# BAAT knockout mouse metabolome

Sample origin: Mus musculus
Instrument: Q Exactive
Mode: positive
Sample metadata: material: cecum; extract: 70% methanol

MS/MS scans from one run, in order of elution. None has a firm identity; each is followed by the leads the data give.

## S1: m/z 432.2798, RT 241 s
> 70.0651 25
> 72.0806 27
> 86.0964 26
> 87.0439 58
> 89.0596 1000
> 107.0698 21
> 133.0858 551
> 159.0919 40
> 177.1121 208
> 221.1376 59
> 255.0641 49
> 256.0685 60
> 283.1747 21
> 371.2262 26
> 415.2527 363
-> [M+NH4]+ of C18H38O10, probably Nonaethylene glycol, OCCOCCOCCOCCOCCOCCOCCOCCOCCO. Class: Organooxygen compounds.
Peaks: 87.0439: C4H7O2+ | 89.0596: C4H9O2+ from *CCOCCO | 133.0858: C6H13O3+ from *CCOCCOCCO | 177.1121: C8H17O4+ from *CCOCCOCCOCCO | 221.1376: C10H21O5+ from *CCOCCOCCOCCOCCO | 415.2527: C18H39O10+
Candidates for C18H38O10 [M+NH4]+, with the chance of each: Nonaethylene glycol, OCCOCCOCCOCCOCCOCCOCCOCCOCCO, p=87% | not listed, p=13%

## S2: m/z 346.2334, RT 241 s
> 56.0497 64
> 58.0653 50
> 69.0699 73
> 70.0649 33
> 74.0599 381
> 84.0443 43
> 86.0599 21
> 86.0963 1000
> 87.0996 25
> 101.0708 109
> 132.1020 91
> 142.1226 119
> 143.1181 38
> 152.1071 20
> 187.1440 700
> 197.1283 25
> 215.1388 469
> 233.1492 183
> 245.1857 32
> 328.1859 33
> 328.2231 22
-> [M+H]+ of C16H31N3O5; a weak lead is Thr-Leu-Ile, CCC(C)C(NC(=O)C(CC(C)C)NC(=O)C(N)C(C)O)C(=O)O or something close to it. Class: Polypeptides.
Peaks: 56.0497: C3H6N+ | 58.0653: C3H8N+ | 69.0699: C5H9+ | 74.0599: C3H8NO+ | 84.0443: C4H6NO+ | 86.0963: C5H12N+ | 101.0708: C4H9N2O+ | 132.1020: C6H14NO2+ | 142.1226: C8H16NO+ | 187.1440: C9H19N2O2+ | 215.1388: C10H19N2O3+ | 233.1492: C10H21N2O4+
Candidates for C16H31N3O5 [M+H]+, with the chance of each: Thr-Ile-Ile, CCC(C)C(NC(=O)C(NC(=O)C(N)C(C)O)C(C)CC)C(=O)O, p=13% | Thr-Ile-Leu, CCC(C)C(NC(=O)C(N)C(C)O)C(=O)NC(CC(C)C)C(=O)O, p=7% | Thr-Leu-Ile, CCC(C)C(NC(=O)C(CC(C)C)NC(=O)C(N)C(C)O)C(=O)O, p=5% | not listed, p=75%

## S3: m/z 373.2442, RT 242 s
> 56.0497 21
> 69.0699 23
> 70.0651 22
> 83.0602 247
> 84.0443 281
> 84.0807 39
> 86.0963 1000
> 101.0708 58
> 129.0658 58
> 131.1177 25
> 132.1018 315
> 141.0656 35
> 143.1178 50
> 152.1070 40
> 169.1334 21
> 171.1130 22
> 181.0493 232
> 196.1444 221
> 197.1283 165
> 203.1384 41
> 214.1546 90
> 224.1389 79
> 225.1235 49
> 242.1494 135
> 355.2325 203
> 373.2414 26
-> [M+H]+ of C17H32N4O5; a weak lead is Gln-Leu-Ile, CCC(C)C(NC(=O)C(CC(C)C)NC(=O)C(N)CCC(N)=O)C(=O)O or something close to it.
Peaks: 83.0602: C4H7N2+ | 84.0443: C4H6NO+ | 86.0963: C5H12N+ | 101.0708: C4H9N2O+ | 129.0658: C5H9N2O2+ | 132.1018: C6H14NO2+ | 143.1178: C7H15N2O+ | 152.1070: C9H14NO+ | 181.0493: C9H9O4+ | 196.1444: C10H18N3O+ | 197.1283: C10H17N2O2+ | 203.1384: C9H19N2O3+ | 214.1546: C10H20N3O2+ | 224.1389: C11H18N3O2+ | 225.1235: C11H17N2O3+ | 242.1494: C11H20N3O3+ | 355.2325: C17H31N4O4+ | 373.2414: precursor
Candidates for C17H32N4O5 [M+H]+, with the chance of each: Gln-Ile-Leu, CCC(C)C(NC(=O)C(N)CCC(N)=O)C(=O)NC(CC(C)C)C(=O)O, p=8% | Gln-Leu-Ile, CCC(C)C(NC(=O)C(CC(C)C)NC(=O)C(N)CCC(N)=O)C(=O)O, p=5% | Gln-Leu-Leu, CC(C)CC(NC(=O)C(CC(C)C)NC(=O)C(N)CCC(N)=O)C(=O)O, p=5% | not listed, p=82%

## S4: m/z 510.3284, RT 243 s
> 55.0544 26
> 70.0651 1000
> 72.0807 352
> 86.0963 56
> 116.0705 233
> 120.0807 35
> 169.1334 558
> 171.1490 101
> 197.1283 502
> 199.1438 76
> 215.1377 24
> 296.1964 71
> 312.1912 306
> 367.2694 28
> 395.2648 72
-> Likely CC(C)C(N)C(=O)NC(C(=O)N1CCCC1C(=O)NC(C(=O)N1CCCC1C(=O)O)C(C)C)C(C)C or a close isomer (C25H43N5O6, [M+H]+). Class: Polypeptides.
Peaks: 70.0651: C4H8N+ | 72.0807: C4H10N+ | 86.0963: C5H12N+ | 116.0705: C5H10NO2+ | 169.1334: C9H17N2O+ | 171.1490: C9H19N2O+ | 197.1283: C10H17N2O2+ | 199.1438: C10H19N2O2+ | 296.1964: C15H26N3O3+ | 312.1912: C15H26N3O4+ | 395.2648: C20H35N4O4+
Candidates for C25H43N5O6 [M+H]+, with the chance of each: CC(C)C(N)C(=O)NC(C(=O)N1CCCC1C(=O)NC(C(=O)N1CCCC1C(=O)O)C(C)C)C(C)C, p=73% | not listed, p=27%

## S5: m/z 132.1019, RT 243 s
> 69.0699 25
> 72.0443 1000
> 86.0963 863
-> [M+H]+ of C6H13NO2; a weak lead is Leucine, CC(C)CC(N)C(=O)O or something close to it. Class: Carboxylic acids and derivatives.
Peaks: 72.0443: C3H6NO+ | 86.0963: C5H12N+
Candidates for C6H13NO2 [M+H]+, with the chance of each: Leucine, CC(C)CC(N)C(=O)O, p=68% | Isoleucine, CCC(C)C(N)C(=O)O, p=4% | not listed, p=28%

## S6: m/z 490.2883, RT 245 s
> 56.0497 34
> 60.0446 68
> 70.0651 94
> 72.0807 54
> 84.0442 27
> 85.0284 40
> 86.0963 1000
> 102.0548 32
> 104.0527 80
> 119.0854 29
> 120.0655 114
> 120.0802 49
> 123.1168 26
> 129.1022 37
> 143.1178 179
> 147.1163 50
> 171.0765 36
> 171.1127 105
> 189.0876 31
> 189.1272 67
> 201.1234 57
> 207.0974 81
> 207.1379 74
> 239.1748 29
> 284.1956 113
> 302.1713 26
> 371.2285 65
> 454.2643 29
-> Ion formula probably C21H40N5O8+. This spectrum alone may not be enough to confirm it.
Peaks: 60.0446: C2H6NO+ | 70.0651: C4H8N+ | 72.0807: C4H10N+ | 85.0284: C4H5O2+ | 86.0963: C5H12N+ | 120.0655: C4H10NO3+ | 120.0802: C8H10N+ | 143.1178: C7H15N2O+ | 147.1163: C11H15+ | 171.1127: C8H15N2O2+ | 189.1272: C13H17O+ | 201.1234: C9H17N2O3+ | 207.0974: C7H15N2O5+ | 207.1379: C13H19O2+ | 371.2285: C17H31N4O5+

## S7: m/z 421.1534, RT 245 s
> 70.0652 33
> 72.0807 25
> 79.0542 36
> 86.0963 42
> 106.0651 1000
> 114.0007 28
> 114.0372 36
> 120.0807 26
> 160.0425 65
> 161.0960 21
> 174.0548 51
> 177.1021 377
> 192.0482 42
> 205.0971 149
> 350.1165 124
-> [M+H]+ of C19H24N4O5S; a weak lead is CC(N)C(=O)NC(C(=O)NC1C(=O)N2C1SC(C)(C)C2C(=O)O)c1ccccc1 or something close to it. Class: Peptidomimetics.
Peaks: 86.0963: C5H12N+ | 106.0651: C7H8N+ | 160.0425: C6H10NO2S+ | 174.0548: C10H8NO2+ | 177.1021: C10H13N2O+ | 192.0482: C10H10NOS+ | 205.0971: C11H13N2O2+ | 350.1165: C16H20N3O4S+
Candidates for C19H24N4O5S [M+H]+, with the chance of each: CC(N)C(=O)NC(C(=O)NC1C(=O)N2C1SC(C)(C)C2C(=O)O)c1ccccc1, p=56% | CNCC(=O)NC(C(=O)NC1C(=O)N2C1SC(C)(C)C2C(=O)O)c1ccccc1 (in silico), p=8% | not listed, p=36%

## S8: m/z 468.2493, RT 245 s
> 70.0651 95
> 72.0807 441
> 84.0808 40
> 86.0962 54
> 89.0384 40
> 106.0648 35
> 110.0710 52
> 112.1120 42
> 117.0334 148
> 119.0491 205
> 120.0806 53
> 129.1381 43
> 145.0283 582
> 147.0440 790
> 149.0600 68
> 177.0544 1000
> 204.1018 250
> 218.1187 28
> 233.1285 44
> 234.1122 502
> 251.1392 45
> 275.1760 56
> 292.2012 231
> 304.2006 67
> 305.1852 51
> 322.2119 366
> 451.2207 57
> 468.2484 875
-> [M+H]+ of C26H33N3O5; a weak lead is COc1cc(C=CC(=O)NCCCNCCCCNC(=O)C=Cc2ccc(O)cc2)ccc1O or something close to it. Class: Cinnamic acids and derivatives.
Peaks: 70.0651: C4H8N+ | 72.0807: C4H10N+ | 84.0808: C5H10N+ | 86.0962: C5H12N+ | 89.0384: C7H5+ | 110.0710: C5H8N3+ | 112.1120: C7H14N+ | 117.0334: C8H5O+ | 119.0491: C8H7O+ | 120.0806: C8H10N+ | 129.1381: C7H17N2+ | 145.0283: C9H5O2+ | 147.0440: C9H7O2+ | 149.0600: C9H9O2+ | 177.0544: C10H9O3+ | 204.1018: C12H14NO2+ | 233.1285: C13H17N2O2+ | 234.1122: C13H16NO3+ | 251.1392: C13H19N2O3+ | 275.1760: C16H23N2O2+ | 292.2012: C16H26N3O2+ | 305.1852: C17H25N2O3+ | 322.2119: C17H28N3O3+ | 468.2484: precursor
Candidates for C26H33N3O5 [M+H]+, with the chance of each: COc1cc(C=CC(=O)N(CCCCN)CCCNC(=O)C=Cc2ccc(O)cc2)ccc1O, p=18% | COc1cc(C=CC(=O)NCCCN(CCCCN)C(=O)C=Cc2ccc(O)cc2)ccc1O, p=10% | COc1cc(C=CC(=O)NCCCCNCCCNC(=O)C=Cc2ccc(O)cc2)ccc1O, p=4% | COc1cc(C=CC(=O)NCCCNCCCCNC(=O)C=Cc2ccc(O)cc2)ccc1O, p=4% | not listed, p=64%

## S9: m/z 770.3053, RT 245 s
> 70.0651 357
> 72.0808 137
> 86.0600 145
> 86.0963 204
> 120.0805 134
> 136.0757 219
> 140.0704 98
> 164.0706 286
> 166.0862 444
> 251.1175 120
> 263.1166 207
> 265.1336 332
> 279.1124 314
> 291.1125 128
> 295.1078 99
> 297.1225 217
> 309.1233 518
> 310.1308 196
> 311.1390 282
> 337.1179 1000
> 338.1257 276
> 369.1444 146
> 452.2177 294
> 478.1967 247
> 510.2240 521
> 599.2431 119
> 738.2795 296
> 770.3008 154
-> Ion formula probably C37H48N5O11S+.
Peaks: 70.0651: C4H8N+ | 72.0808: C4H10N+ | 86.0600: C4H8NO+ | 86.0963: C5H12N+ | 120.0805: C8H10N+ | 136.0757: C8H10NO+ | 140.0704: C7H10NO2+ | 164.0706: C9H10NO2+ | 166.0862: C9H12NO2+ | 263.1166: C9H19N4O3S+ | 599.2431: C31H39N2O8S+ | 738.2795: C36H44N5O10S+ | 770.3008: precursor

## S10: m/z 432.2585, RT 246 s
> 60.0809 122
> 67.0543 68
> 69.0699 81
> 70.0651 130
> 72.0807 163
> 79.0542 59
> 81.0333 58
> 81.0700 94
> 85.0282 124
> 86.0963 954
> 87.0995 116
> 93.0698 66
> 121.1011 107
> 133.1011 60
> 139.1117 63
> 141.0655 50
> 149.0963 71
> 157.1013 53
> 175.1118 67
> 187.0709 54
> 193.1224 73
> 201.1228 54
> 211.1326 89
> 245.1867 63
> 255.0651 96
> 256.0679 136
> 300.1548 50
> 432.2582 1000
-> Ion formula probably C21H38NO8+. A better scan would help confirm this.
Peaks: 60.0809: C3H10N+ | 67.0543: C5H7+ | 69.0699: C5H9+ | 70.0651: C4H8N+ | 72.0807: C4H10N+ | 79.0542: C6H7+ | 81.0333: C5H5O+ | 81.0700: C6H9+ | 85.0282: C4H5O2+ | 86.0963: C5H12N+ | 93.0698: C7H9+ | 121.1011: C9H13+ | 133.1011: C10H13+ | 139.1117: C9H15O+ | 149.0963: C10H13O+ | 157.1013: C12H13+ | 175.1118: C12H15O+ | 193.1224: C12H17O2+ | 211.1326: C12H19O3+ | 432.2582: precursor

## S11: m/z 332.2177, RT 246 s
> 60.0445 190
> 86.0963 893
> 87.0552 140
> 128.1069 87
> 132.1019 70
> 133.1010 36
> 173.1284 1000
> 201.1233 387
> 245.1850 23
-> [M+H]+ of C15H29N3O5; a weak lead is Ser-Ile-Leu, CCC(C)C(NC(=O)C(N)CO)C(=O)NC(CC(C)C)C(=O)O or something close to it. Class: Carboxylic acids and derivatives.
Peaks: 60.0445: C2H6NO+ | 86.0963: C5H12N+ | 87.0552: C3H7N2O+ | 128.1069: C7H14NO+ | 132.1019: C6H14NO2+ | 173.1284: C8H17N2O2+ | 201.1233: C9H17N2O3+
Candidates for C15H29N3O5 [M+H]+, with the chance of each: Ser-Ile-Ile, CCC(C)C(NC(=O)C(NC(=O)C(N)CO)C(C)CC)C(=O)O, p=16% | Ser-Ile-Leu, CCC(C)C(NC(=O)C(N)CO)C(=O)NC(CC(C)C)C(=O)O, p=10% | Ser-Leu-Leu, CC(C)CC(NC(=O)C(CC(C)C)NC(=O)C(N)CO)C(=O)O, p=4% | Ser-Leu-Ile, CCC(C)C(NC(=O)C(CC(C)C)NC(=O)C(N)CO)C(=O)O, p=4% | not listed, p=66%

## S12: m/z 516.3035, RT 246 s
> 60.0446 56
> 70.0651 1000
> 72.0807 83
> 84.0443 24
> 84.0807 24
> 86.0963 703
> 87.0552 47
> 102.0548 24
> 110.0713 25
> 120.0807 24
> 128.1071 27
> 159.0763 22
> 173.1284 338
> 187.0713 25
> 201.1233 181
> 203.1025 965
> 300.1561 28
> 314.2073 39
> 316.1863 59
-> C23H42N5O8+; most likely C23H41N5O8 as [M+H]+. No structure assigned.
Peaks: 60.0446: C2H6NO+ | 70.0651: C4H8N+ | 72.0807: C4H10N+ | 86.0963: C5H12N+ | 87.0552: C3H7N2O+ | 173.1284: C8H17N2O2+ | 201.1233: C9H17N2O3+ | 203.1025: C8H15N2O4+ | 316.1863: C14H26N3O5+

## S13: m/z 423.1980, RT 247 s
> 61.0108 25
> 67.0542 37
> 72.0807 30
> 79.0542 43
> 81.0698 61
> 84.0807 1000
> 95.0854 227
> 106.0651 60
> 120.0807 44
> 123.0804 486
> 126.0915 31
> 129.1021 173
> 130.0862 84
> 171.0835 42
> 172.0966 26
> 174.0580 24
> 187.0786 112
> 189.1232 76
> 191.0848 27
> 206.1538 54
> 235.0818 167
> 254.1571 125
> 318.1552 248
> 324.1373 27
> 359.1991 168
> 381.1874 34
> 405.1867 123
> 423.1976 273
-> C18H35N2O5S2+; most likely C18H34N2O5S2 as [M+H]+. No structure assigned. Class: Carboxylic acids and derivatives.
Peaks: 79.0542: C6H7+ | 81.0698: C6H9+ | 84.0807: C5H10N+ | 95.0854: C7H11+ | 106.0651: C7H8N+ | 120.0807: C8H10N+ | 123.0804: C8H11O+ | 129.1021: C6H13N2O+ | 130.0862: C6H12NO2+ | 171.0835: C9H15OS+ | 187.0786: C9H15O2S+ | 189.1232: C8H17N2O3+ | 206.1538: C13H20NO+ | 235.0818: C10H19O2S2+ | 254.1571: C14H24NOS+ | 318.1552: C15H28NO2S2+ | 359.1991: C17H31N2O4S+ | 405.1867: C18H33N2O4S2+ | 423.1976: precursor

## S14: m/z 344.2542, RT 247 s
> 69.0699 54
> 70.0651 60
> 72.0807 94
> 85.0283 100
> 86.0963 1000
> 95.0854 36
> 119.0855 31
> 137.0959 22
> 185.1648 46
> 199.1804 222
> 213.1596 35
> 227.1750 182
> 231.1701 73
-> [M+H]+ of C17H33N3O4; a weak lead is Leu-Ile-Val, CCC(C)C(NC(=O)C(N)CC(C)C)C(=O)NC(C(=O)O)C(C)C or something close to it.
Peaks: 69.0699: C5H9+ | 70.0651: C4H8N+ | 72.0807: C4H10N+ | 85.0283: C4H5O2+ | 86.0963: C5H12N+ | 185.1648: C10H21N2O+ | 199.1804: C11H23N2O+ | 227.1750: C12H23N2O2+ | 231.1701: C11H23N2O3+
Candidates for C17H33N3O4 [M+H]+, with the chance of each: Ile-Ile-Val, CCC(C)C(N)C(=O)NC(C(=O)NC(C(=O)O)C(C)C)C(C)CC, p=18% | Leu-Ile-Val, CCC(C)C(NC(=O)C(N)CC(C)C)C(=O)NC(C(=O)O)C(C)C, p=7% | Ile-Leu-Val, CCC(C)C(N)C(=O)NC(CC(C)C)C(=O)NC(C(=O)O)C(C)C, p=7% | Leu-Leu-Val, CC(C)CC(N)C(=O)NC(CC(C)C)C(=O)NC(C(=O)O)C(C)C, p=5% | not listed, p=63%

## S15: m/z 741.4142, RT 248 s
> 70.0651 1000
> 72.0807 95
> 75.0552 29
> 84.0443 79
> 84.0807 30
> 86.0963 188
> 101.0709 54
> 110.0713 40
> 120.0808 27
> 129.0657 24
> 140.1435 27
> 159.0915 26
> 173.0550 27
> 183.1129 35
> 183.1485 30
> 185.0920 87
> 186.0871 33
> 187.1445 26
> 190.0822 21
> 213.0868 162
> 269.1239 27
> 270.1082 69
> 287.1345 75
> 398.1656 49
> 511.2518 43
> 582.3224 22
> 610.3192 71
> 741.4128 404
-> Ion formula probably C33H57N8O11+. A better scan would help confirm this.
Peaks: 70.0651: C4H8N+ | 72.0807: C4H10N+ | 84.0443: C4H6NO+ | 86.0963: C5H12N+ | 101.0709: C4H9N2O+ | 185.0920: C8H13N2O3+ | 213.0868: C9H13N2O4+ | 270.1082: C11H16N3O5+ | 610.3192: C27H44N7O9+ | 741.4128: precursor
